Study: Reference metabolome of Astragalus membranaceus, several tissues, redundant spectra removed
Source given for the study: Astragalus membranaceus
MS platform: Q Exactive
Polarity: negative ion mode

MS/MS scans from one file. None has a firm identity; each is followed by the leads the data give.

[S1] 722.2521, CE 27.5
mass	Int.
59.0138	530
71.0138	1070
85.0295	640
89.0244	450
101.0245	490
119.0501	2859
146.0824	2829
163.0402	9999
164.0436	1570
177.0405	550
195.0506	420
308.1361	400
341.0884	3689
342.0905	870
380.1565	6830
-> Fragments with one fitting formula: 146.0824 C6H12NO3-, 85.0295 C4H5O2-, 71.0138 C3H3O2-, 59.0138 C2H3O2-.

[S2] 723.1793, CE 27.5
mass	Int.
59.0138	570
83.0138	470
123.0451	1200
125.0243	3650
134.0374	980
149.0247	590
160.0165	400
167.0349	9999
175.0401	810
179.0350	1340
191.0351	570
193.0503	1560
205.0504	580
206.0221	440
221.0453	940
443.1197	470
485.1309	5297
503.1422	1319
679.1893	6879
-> Candidate ion formulas, none certain: C32H35O19- (score 0.58, explains 100%). The first would be C32H36O19 as [M-H]-. If C32H35O19-: main product ions: 679.1893 C31H35O17-, 503.1422 C21H27O14-, 485.1309 C21H25O13-, 443.1197 C19H23O12-, 221.0453 C11H9O5-, 205.0504 C11H9O4-, 193.0503 C10H9O4-, 191.0351 C10H7O4-, 179.0350 C9H7O4-, 175.0401 C10H7O3-, 167.0349 C8H7O4-, 149.0247 C8H5O3-, 125.0243 C6H5O3-, 123.0451 C7H7O2-, 83.0138 C4H3O2-, 59.0138 C2H3O2-. Neutral losses: CO2 to 679.1893.

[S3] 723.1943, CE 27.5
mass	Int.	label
255.0303	690
283.0250	7851
284.0332	450
298.0485	9999	C16H10O6-•
299.0562	1170	C16H11O6-
575.1420	3740	C27H27O14-
723.1938	5048	C36H35O16- (precursor)
-> Likely formula C36H36O16 ([M-H]-, ion C36H35O16-).

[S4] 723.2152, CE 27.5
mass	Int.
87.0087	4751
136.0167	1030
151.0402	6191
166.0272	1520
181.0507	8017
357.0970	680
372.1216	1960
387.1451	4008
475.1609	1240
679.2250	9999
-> Candidate ion formulas, none certain: C33H39O18- (score 0.85, explains 94%). The first would be C33H40O18 as [M-H]-. If C33H39O18-: fragment formulas: 679.2250 C32H39O16-, 475.1609 C24H27O10-, 387.1451 C21H23O7-, 181.0507 C9H9O4-, 151.0402 C8H7O3-, 87.0087 C3H3O3-. Neutral losses: CO2 to 679.2250.

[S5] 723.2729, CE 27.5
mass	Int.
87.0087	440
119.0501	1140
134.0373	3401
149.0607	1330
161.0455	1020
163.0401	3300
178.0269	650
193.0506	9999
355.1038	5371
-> Candidate ion formulas, none certain: C31H47O19- (score 0.74, explains 100%). If C31H47O19-: fragment formulas: 355.1038 C16H19O9-, 193.0506 C10H9O4-, 163.0401 C9H7O3-, 161.0455 C6H9O5-, 149.0607 C9H9O2-, 119.0501 C8H7O-, 87.0087 C3H3O3-.

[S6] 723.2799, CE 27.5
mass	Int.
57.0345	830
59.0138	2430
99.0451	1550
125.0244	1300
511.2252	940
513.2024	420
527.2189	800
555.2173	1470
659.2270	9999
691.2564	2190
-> Neutral losses: CH4O to 691.2564. Fragments with one fitting formula: 125.0244 C6H5O3-, 99.0451 C5H7O2-, 59.0138 C2H3O2-, 57.0345 C3H5O-.

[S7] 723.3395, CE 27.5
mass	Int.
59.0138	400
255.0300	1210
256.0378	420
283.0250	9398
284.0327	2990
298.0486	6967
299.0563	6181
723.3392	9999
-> Candidate ion formulas, none certain: C40H51O12- (score 0.64, explains 92%). The first would be C40H52O12 as [M-H]-. If C40H51O12-: assigned ions: 299.0563 C16H11O6-, 59.0138 C2H3O2-.

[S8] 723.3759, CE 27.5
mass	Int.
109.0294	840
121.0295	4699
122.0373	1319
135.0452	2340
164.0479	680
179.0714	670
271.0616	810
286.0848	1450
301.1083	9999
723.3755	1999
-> Candidate ion formulas, none certain: C41H55O11- (score 0.75, explains 97%). The first would be C41H56O11 as [M-H]-. If C41H55O11-: fragment formulas: 301.1083 C17H17O5-, 271.0616 C15H11O5-, 179.0714 C10H11O3-, 135.0452 C8H7O2-, 121.0295 C7H5O2-, 109.0294 C6H5O2-.

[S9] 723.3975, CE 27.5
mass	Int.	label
59.0138	9281	C2H3O2-
71.0137	3330	C3H3O2-
85.0294	600	C4H5O2-
89.0243	5048	C3H5O3-
101.0244	2829	C4H5O3-
113.0244	2199	C5H5O3-
119.0350	2199	C4H7O4-
143.0350	430	C6H7O4-
179.0561	1280	C6H11O6-
283.0251	900
284.0280	610
298.0489	860
299.0510	680
300.0550	400
645.3652	9999	C36H53O10- loss of C2H6O3
663.3755	3069	C36H55O11- loss of C2H4O2
679.1758	990
-> Best ion formula, uncertain: C38H59O13-.

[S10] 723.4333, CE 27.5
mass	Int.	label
101.0242	430	C4H5O3-
165.1282	600	C11H17O-
183.1390	9911	C11H19O2-
277.2173	3200	C18H29O2-
723.4330	9999	C39H63O12- (precursor)
-> Best ion formula, uncertain: C39H63O12-.

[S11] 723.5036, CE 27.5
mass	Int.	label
112.0768	820	C6H10NO-
129.1032	410	C6H13N2O-
130.0874	1250	C6H12NO2-
193.0507	550	C10H9O4-
225.1609	2719	C12H21N2O2-
338.2446	700	C18H32N3O3-
450.3458	410
659.4855	840
677.4977	9999	C36H65N6O6- loss of CH2O2
723.5029	2739	C37H67N6O8- (precursor)
-> Best ion formula, uncertain: C37H67N6O8-.

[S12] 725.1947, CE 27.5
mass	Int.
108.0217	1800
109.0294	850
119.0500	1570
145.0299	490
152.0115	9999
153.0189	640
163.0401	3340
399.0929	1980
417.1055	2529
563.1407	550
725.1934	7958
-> Candidate ion formulas, none certain: C33H33N4O15- (score 0.13, explains 86%). Fragments with one fitting formula: 109.0294 C6H5O2-.

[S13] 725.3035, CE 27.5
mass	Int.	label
59.0138	920	C2H3O2-
71.0137	550	C3H3O2-
85.0296	340	C4H5O2-
89.0244	580	C3H5O3-
101.0242	520	C4H5O3-
113.0245	410	C5H5O3-
134.0374	2390	C8H6O2-•
149.0605	460	C9H9O2-
160.0165	3069
175.0401	7919	C10H7O3-
193.0506	3069	C10H9O4-
284.0326	1450	C15H8O6-•
327.2182	740	C18H31O5-
415.1440	320
725.2996	9999	C35H49O16- (precursor)
-> Likely formula C35H50O16 ([M-H]-, ion C35H49O16-).

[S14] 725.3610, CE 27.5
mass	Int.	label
59.0138	2820	C2H3O2-
71.0137	1090	C3H3O2-
89.0244	1760	C3H5O3-
101.0244	1310	C4H5O3-
113.0244	920	C5H5O3-
119.0347	720	C4H7O4-
141.0923	900	C8H13O2-
159.1028	720	C8H15O3-
321.1558	9999	C14H25O8-
-> Likely formula C32H56O15 ([M+HCOO]-, ion C33H57O17-).

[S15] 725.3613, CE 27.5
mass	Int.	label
59.0138	1980	C2H3O2-
71.0139	1300	C3H3O2-
85.0295	1310	C4H5O2-
89.0245	1350	C3H5O3-
97.0660	460	C6H9O-
101.0246	1240	C4H5O3-
113.0242	490	C5H5O3-
134.0373	1450	C8H6O2-•
160.0165	930
165.0556	460	C9H9O3-
171.1028	2719	C9H15O3-
175.0400	3120	C10H7O3-
183.1387	890	C11H19O2-
191.0343	1050
193.0505	1610	C10H9O4-
211.1340	2939	C12H19O3-
229.1445	2080	C12H21O4-
239.1286	540	C13H19O4-
291.1976	580	C18H27O3-
327.2182	9999	C18H31O5-
415.1455	2929	C15H27O13-
725.3526	4150
-> Best ion formula, uncertain: C33H57O17-.

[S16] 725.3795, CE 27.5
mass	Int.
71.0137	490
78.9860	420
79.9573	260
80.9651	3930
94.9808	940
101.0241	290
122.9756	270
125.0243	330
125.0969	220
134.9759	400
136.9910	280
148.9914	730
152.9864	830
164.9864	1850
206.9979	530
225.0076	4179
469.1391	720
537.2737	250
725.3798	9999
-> Fragments with one fitting formula: 125.0243 C6H5O3-, 101.0241 C4H5O3-, 71.0137 C3H3O2-.

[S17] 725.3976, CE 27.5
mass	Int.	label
57.0346	2790	C3H5O-
59.0138	2729	C2H3O2-
71.0138	2259	C3H3O2-
73.0294	1100	C3H5O2-
83.0139	660	C4H3O2-
85.0294	1789	C4H5O2-
99.0087	540	C4H3O3-
99.0451	1300	C5H7O2-
101.0244	4260	C4H5O3-
111.0087	730	C5H3O3-
113.0244	2240	C5H5O3-
125.0245	830	C6H5O3-
159.0299	470	C6H7O5-
161.0455	690	C6H9O5-
419.3034	890	C22H43O7-
563.3467	1030	C28H51O11-
581.3549	8051	C28H53O12-
623.3661	1369	C30H55O13-
725.3981	9999	C34H61O16- (precursor)
-> Best ion formula, uncertain: C34H61O16-.

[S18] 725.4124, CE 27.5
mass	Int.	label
57.0345	410	C3H5O-
59.0138	3911	C2H3O2-
71.0138	1390	C3H3O2-
85.0293	2561	C4H5O2-
87.0451	2340	C4H7O2-
89.0244	1579	C3H5O3-
101.0244	1429	C4H5O3-
101.0608	410	C5H9O2-
113.0238	520	C5H5O3-
159.1028	2149	C8H15O3-
171.1030	4279	C9H15O3-
183.1392	600	C11H19O2-
211.1343	2359	C12H19O3-
229.1444	1949	C12H21O4-
327.2183	9999	C18H31O5-
415.1468	2849	C15H27O13-
621.3992	1190
681.4236	7309	C37H61O11- loss of CO2
-> Best ion formula, uncertain: C38H61O13-.

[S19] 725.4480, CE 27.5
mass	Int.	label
59.0138	6938	C2H3O2-
60.9931	1290	CHO3-
71.0138	800	C3H3O2-
87.0087	2270	C3H3O3-
88.0039	1340
88.9880	9999	C2HO4-
89.0244	7851	C3H5O3-
101.0244	860	C4H5O3-
665.4308	1250
725.4417	1010	C39H65O12- (precursor)
-> Best ion formula, uncertain: C39H65O12-.

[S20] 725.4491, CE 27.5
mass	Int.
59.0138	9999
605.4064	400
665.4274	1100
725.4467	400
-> Candidate ion formulas, none certain: C39H65O12- (score 0.57, explains 100%). The first would be C39H66O12 as [M-H]-. If C39H65O12-: fragment formulas: 665.4274 C37H61O10-, 605.4064 C35H57O8-, 59.0138 C2H3O2-.

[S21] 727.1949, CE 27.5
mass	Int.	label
59.0138	2040	C2H3O2-
71.0138	690	C3H3O2-
73.0293	1180	C3H5O2-
85.0294	3169	C4H5O2-
87.0087	6679	C3H3O3-
95.0136	1190	C5H3O2-
97.0294	2330	C5H5O2-
103.0401	580	C4H7O3-
109.0293	570	C6H5O2-
113.0245	1600	C5H5O3-
115.0038	1010	C4H3O4-
127.0399	1070	C6H7O3-
139.0033	600
157.0140	590	C6H5O5-
175.0249	1500	C6H7O6-
199.0247	800	C8H7O6-
217.0352	1130	C8H9O7-
303.0737	890	C12H15O9-
387.0930	900	C16H19O11-
405.1048	860	C16H21O12-
709.1845	1440	C28H37O21- loss of H2O
727.1943	9999	C28H39O22- (precursor)
-> Likely formula C28H40O22 ([M-H]-, ion C28H39O22-).

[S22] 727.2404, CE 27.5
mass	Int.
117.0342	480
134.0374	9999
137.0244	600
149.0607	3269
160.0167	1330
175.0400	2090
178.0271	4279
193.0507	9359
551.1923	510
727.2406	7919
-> Candidate ion formulas, none certain: C40H39O13- (score 0.62, explains 96%). The first would be C40H40O13 as [M-H]-. If C40H39O13-: fragment formulas: 551.1923 C30H31O10-, 193.0507 C10H9O4-, 175.0400 C10H7O3-, 149.0607 C9H9O2-, 137.0244 C7H5O3-, 117.0342 C8H5O-.
